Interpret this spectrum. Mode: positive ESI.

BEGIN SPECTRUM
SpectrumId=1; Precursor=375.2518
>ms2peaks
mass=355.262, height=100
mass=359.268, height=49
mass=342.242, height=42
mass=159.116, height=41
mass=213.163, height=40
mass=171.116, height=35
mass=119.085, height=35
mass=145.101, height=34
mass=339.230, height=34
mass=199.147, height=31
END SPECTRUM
The ion is C23H35O4+. A better scan would help confirm this. Estimated probability 0.95. Retention time: 4.7 min.
Assigned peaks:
119.085 = C9H11+
145.101 = C11H13+
159.116 = C12H15+
171.116 = C13H15+
199.147 = C15H19+
213.163 = C16H21+
339.230 = C23H31O2+
Ranked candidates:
CC(CC(=O)O)C1C(O)CC2C3C(O)CC4CC(O)CCC4(C)C3CC(O)C21C as [M+H-2H2O]+ (in silico): 7%
CC(CC(=O)O)C1CCC2C3C(O)CC4CC(=O)CCC4(C)C3CC(O)C12C as [M+H-H2O]+: 6%
CC(CC(=O)O)C1CCC2C3C(O)CC4CC(O)CC(O)C4(C)C3CC(O)C12C as [M+H-2H2O]+ (in silico): 6%
not listed: 81%

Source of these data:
Organism or sample type: Mus musculus
Acquired on: maXis
Preparation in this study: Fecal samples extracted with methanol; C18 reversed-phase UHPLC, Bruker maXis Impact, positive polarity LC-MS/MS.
Material: feces
Method: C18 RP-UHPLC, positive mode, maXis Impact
Extract: methanol
Study: SEED Mouse Fecal
Keywords: mouse, fecal, SEED
